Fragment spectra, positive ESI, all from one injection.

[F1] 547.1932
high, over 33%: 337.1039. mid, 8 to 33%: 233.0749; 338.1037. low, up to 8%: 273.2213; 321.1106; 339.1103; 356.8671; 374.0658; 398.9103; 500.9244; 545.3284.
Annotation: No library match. Candidate ion formulas, none certain: C23H35N2O11S+, score 0.22. It comes off at 1.8 min.

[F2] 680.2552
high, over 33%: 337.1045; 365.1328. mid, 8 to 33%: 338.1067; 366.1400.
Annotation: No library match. Candidate ion formulas, none certain: C32H42NO15+, score 0.11. It comes off at 2.1 min.

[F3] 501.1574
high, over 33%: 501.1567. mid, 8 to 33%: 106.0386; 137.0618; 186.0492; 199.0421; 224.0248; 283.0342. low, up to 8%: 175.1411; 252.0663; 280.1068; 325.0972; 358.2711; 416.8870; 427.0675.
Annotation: Ion formula probably C20H30NaO13+. This ion alone may not settle the call. It comes off at 3.0 min.

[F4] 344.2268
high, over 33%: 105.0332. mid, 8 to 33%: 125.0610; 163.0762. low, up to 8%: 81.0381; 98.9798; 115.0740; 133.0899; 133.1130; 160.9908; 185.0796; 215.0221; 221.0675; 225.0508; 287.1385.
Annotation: Tentatively heptaethylene glycol, OCCOCCOCCOCCOCCOCCOCCO (C14H30O8, [M+NH4]+). A better scan would help confirm this. It comes off at 3.0 min.
Fragment ions: m/z 105.0332 C7H5O+ | m/z 185.0796 C9H13O4+ loss of C5H21NO4
Chance of each structure for C14H30O8 [M+NH4]+: heptaethylene glycol, OCCOCCOCCOCCOCCOCCOCCO 0.55 | not listed 0.45

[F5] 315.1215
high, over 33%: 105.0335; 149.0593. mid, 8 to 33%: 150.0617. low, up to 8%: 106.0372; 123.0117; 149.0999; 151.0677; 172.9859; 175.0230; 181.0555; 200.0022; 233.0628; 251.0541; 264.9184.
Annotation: Tentatively Diethylene glycol dibenzoate, O=C(OCCOCCOC(=O)c1ccccc1)c1ccccc1 (C18H18O5, [M+H]+). A better scan would help confirm this. It comes off at 3.2 min.
Fragment ions: m/z 105.0335 C7H5O+ | m/z 149.0593 C9H9O2+ loss of C9H10O3
Chance of each structure for C18H18O5 [M+H]+: Diethylene glycol dibenzoate, O=C(OCCOCCOC(=O)c1ccccc1)c1ccccc1 0.68 | not listed 0.32

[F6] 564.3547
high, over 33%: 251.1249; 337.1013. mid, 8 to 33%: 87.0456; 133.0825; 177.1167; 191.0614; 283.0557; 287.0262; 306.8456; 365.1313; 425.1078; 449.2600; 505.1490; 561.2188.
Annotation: Ion formula probably C24H54NO13+. A better scan would help confirm this. Much of the strong signal is not assigned to this ion. It comes off at 3.3 min.

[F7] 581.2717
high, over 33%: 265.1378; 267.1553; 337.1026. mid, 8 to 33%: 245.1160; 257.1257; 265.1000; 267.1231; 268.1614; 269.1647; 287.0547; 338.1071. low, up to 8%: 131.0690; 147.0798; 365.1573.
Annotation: Ion formula probably C31H42NaO9+. A better scan would help confirm this. It comes off at 3.4 min.
Fragment ions: m/z 131.0690 C6H11O3+ | m/z 147.0798 C10H11O+ | m/z 245.1160 C15H17O3+ | m/z 265.1000 C21H13+ | m/z 267.1231 C14H19O5+ | m/z 267.1553 C13H24NaO4+ | m/z 287.0547 C15H11O6+ | m/z 337.1026 C18H18NaO5+

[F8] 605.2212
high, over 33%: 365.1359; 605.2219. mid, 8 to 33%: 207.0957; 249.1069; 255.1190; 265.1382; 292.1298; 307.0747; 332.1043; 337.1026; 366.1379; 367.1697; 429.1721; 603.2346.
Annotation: [M+Na]+ of C28H38O13; a weak lead is Lyoniresinol 9'-glucoside, COc1cc(C2c3c(cc(OC)c(O)c3OC)CC(CO)C2COC2OC(CO)C(O)C(O)C2O)cc(OC)c1O or something close to it. A better scan would help confirm this. It comes off at 3.4 min.
Fragment ions: m/z 255.1190 C11H20NaO5+ | m/z 292.1298 C16H20O5+• | m/z 332.1043 C21H16O4+• | m/z 337.1026 C18H18NaO5+ | m/z 365.1359 C20H22NaO5+ | m/z 605.2219 precursor
Chance of each structure for C28H38O13 [M+Na]+: Lyoniresinol 9'-glucoside, COc1cc(C2c3c(cc(OC)c(O)c3OC)CC(CO)C2COC2OC(CO)C(O)C(O)C2O)cc(OC)c1O 0.51 | not listed 0.49

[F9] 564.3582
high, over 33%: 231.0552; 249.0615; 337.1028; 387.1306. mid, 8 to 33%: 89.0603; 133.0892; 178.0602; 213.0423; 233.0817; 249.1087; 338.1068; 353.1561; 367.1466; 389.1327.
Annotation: Ion formula C24H54NO13+; adduct and structure open. A better scan would help confirm this. Much of the strong signal is not assigned to this ion. It comes off at 3.4 min.

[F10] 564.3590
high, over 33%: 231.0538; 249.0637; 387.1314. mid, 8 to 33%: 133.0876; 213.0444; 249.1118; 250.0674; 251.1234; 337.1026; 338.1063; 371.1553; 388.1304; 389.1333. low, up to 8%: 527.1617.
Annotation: Ion formula probably C24H54NO13+. A better scan would help confirm this. It comes off at 3.5 min.

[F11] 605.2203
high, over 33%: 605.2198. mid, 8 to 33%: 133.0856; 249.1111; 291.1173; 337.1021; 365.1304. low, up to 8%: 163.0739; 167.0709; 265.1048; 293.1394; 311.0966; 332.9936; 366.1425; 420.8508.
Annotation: Ion formula probably C28H38NaO13+. A better scan would help confirm this. It comes off at 3.5 min.
Fragment ions: m/z 133.0856 C6H13O3+ | m/z 163.0739 C10H11O2+ | m/z 249.1111 C14H17O4+ | m/z 265.1048 C12H18NaO5+ | m/z 291.1173 C23H15+ | m/z 311.0966 C11H19O10+ | m/z 337.1021 C18H18NaO5+ | m/z 366.1425 C20H23NaO5+• | m/z 605.2198 precursor

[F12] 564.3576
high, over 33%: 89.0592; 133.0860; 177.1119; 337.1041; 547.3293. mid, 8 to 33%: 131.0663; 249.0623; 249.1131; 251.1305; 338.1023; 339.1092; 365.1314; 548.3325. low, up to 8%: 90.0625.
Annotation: [M+NH4]+ of C24H50O13, probably dodecaethylene glycol, OCCOCCOCCOCCOCCOCCOCCOCCOCCOCCOCCOCCO. It comes off at 3.5 min.
Fragment ions: m/z 89.0592 C4H9O2+ (*CCOCCO) | m/z 133.0860 C6H13O3+ (*CCOCCOCCO) | m/z 177.1119 C8H17O4+ (*CCOCCOCCOCCO) | m/z 251.1305 C17H17NO+• | m/z 547.3293 C24H51O13+ loss of NH3
Chance of each structure for C24H50O13 [M+NH4]+: dodecaethylene glycol, OCCOCCOCCOCCOCCOCCOCCOCCOCCOCCOCCOCCO 0.77 | not listed 0.23

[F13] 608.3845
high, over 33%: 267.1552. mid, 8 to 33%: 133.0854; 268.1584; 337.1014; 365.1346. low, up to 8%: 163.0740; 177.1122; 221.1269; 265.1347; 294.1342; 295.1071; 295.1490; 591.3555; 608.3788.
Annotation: Ion formula probably C26H58NO14+. Much of the strong signal is not assigned to this ion. It comes off at 3.6 min.

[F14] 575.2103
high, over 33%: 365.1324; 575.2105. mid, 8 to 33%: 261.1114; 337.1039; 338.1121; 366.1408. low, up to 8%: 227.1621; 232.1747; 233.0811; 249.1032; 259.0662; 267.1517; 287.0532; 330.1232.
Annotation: Ion formula probably C27H36NaO12+. A better scan would help confirm this. It comes off at 3.6 min.
Fragment ions: m/z 227.1621 C11H24NaO3+ | m/z 233.0811 C13H13O4+ | m/z 259.0662 C7H15O10+ | m/z 261.1114 C15H17O4+ | m/z 337.1039 C18H18NaO5+ | m/z 338.1121 C18H19NaO5+• | m/z 366.1408 C20H23NaO5+• | m/z 575.2105 precursor

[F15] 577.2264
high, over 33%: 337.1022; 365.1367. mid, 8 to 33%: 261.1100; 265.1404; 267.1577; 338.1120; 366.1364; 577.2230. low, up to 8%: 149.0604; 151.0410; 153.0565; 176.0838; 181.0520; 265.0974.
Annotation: Ion formula probably C27H38NaO12+. This ion alone may not settle the call. It comes off at 3.7 min.
Fragment ions: m/z 261.1100 C13H18NaO4+ | m/z 265.1404 C13H22NaO4+ | m/z 267.1577 C15H23O4+ | m/z 337.1022 C18H18NaO5+ | m/z 365.1367 C20H22NaO5+ | m/z 577.2230 precursor

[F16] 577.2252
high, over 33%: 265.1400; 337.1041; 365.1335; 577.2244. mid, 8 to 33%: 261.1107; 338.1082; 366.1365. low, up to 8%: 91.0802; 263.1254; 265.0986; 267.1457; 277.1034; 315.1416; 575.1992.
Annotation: Ion formula probably C27H38NaO12+. This ion alone may not settle the call. It comes off at 3.7 min.
Fragment ions: m/z 261.1107 C15H17O4+ | m/z 263.1254 C13H20NaO4+ | m/z 265.1400 C13H22NaO4+ | m/z 277.1034 C13H18NaO5+ | m/z 337.1041 C18H18NaO5+ | m/z 365.1335 C20H22NaO5+ | m/z 577.2244 precursor

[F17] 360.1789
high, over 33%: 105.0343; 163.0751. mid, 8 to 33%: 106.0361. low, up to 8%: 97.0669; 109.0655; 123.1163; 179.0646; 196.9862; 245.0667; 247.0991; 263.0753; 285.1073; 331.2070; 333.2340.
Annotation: Ion formula probably C20H26NO5+. It comes off at 3.9 min.

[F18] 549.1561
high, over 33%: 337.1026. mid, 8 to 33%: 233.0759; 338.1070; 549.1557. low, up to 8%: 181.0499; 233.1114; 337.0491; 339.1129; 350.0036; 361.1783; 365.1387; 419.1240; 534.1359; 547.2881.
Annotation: [M+Na]+ of C24H30O13; a weak lead is COc1cc(C(=O)OCC2OC(Oc3cc(OC)c(OC)c(OC)c3)C(O)C(O)C2O)cc(OC)c1O or something close to it. This ion alone may not settle the call. It comes off at 4.0 min.
Fragment ions: m/z 181.0499 C9H9O4+ | m/z 337.1026 C18H18NaO5+ | m/z 549.1557 precursor

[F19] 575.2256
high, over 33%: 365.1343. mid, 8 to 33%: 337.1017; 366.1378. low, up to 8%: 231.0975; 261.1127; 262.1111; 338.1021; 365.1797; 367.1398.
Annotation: Ion formula probably C31H36NaO9+. A better scan would help confirm this. It comes off at 4.1 min.
Fragment ions: m/z 261.1127 C15H17O4+ | m/z 365.1343 C20H22NaO5+ | m/z 365.1797 C16H29O9+

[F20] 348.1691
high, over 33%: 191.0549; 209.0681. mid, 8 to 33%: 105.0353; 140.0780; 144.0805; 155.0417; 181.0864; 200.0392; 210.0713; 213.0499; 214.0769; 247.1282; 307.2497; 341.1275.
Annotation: Ion formula probably C21H22N3O2+. A better scan would help confirm this. Much of the strong signal is not assigned to this ion. It comes off at 4.3 min.

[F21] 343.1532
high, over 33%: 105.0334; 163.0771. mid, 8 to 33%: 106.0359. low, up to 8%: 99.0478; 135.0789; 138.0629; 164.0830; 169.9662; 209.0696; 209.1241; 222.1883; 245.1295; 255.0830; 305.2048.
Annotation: [M+H]+ of C20H22O5; a weak lead is Di(propylene glycol) dibenzoate, CC(COCC(C)OC(=O)c1ccccc1)OC(=O)c1ccccc1 or something close to it. It comes off at 4.3 min.
Fragment ions: m/z 105.0334 C7H5O+
Chance of each structure for C20H22O5 [M+H]+: Di(propylene glycol) dibenzoate, CC(COCC(C)OC(=O)c1ccccc1)OC(=O)c1ccccc1 0.43 | 2-(2-benzoyloxypropoxy)propyl benzoate, CC(COC(=O)c1ccccc1)OCC(C)OC(=O)c1ccccc1 0.07 | 3-(2-benzoyloxypropoxy)propyl benzoate, CC(COCCCOC(=O)c1ccccc1)OC(=O)c1ccccc1 0.03 | not listed 0.47

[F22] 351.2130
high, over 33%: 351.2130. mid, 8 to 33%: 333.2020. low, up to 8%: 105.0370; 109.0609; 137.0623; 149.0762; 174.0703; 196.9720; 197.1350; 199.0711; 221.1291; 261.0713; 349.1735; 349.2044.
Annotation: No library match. No formula scored well. Mass differences fit H2O to 333.2020. It comes off at 4.4 min.

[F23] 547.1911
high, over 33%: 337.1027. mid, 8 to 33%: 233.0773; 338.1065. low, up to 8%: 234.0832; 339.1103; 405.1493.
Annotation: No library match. Candidate ion formulas, none certain: C27H35N2O6S2+, score 0.10. It comes off at 4.6 min.

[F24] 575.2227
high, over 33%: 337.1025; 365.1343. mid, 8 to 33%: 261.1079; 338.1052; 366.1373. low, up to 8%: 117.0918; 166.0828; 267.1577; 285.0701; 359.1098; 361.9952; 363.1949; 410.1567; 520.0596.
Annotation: Likely formula C31H36O9 ([M+Na]+, ion C31H36NaO9+). A better scan would help confirm this. It comes off at 4.7 min.
Fragment ions: m/z 261.1079 C13H18NaO4+ | m/z 267.1577 C15H23O4+ | m/z 337.1025 C18H18NaO5+ | m/z 363.1949 C24H27O3+ | m/z 365.1343 C20H22NaO5+

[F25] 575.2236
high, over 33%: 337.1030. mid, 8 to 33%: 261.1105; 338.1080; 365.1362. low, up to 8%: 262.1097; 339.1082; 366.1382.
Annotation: Ion formula probably C31H36NaO9+. It comes off at 4.7 min.
Fragment ions: m/z 261.1105 C15H17O4+ | m/z 337.1030 C18H18NaO5+

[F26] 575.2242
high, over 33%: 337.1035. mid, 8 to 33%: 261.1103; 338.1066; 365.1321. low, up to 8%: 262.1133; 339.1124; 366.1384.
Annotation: Ion formula probably C31H36NaO9+. It comes off at 4.7 min.
Fragment ions: m/z 337.1035 C18H18NaO5+

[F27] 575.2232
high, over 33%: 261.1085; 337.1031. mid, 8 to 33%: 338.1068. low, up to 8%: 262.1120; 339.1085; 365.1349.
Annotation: Ion formula probably C31H36NaO9+. It comes off at 4.8 min.
Fragment ions: m/z 261.1085 C13H18NaO4+ | m/z 337.1031 C18H18NaO5+

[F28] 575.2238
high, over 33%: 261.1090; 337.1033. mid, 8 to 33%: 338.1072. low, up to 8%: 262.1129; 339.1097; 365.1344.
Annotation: Ion formula probably C31H36NaO9+. It comes off at 4.8 min.
Fragment ions: m/z 261.1090 C13H18NaO4+ | m/z 337.1033 C18H18NaO5+ | m/z 365.1344 C20H22NaO5+

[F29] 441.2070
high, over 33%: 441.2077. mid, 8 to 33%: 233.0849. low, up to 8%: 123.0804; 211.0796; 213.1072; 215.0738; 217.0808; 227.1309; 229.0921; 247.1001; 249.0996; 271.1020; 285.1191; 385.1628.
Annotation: Ion formula probably C20H34NaO9+. This ion alone may not settle the call. It comes off at 4.9 min.

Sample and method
Organism or sample type: Homo sapiens
MS platform: maXis
Study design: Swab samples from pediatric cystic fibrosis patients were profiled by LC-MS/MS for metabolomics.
Method: maXis LC-MS/MS
Clinical group: pediatric cystic fibrosis
Study: Pediatric CF samples
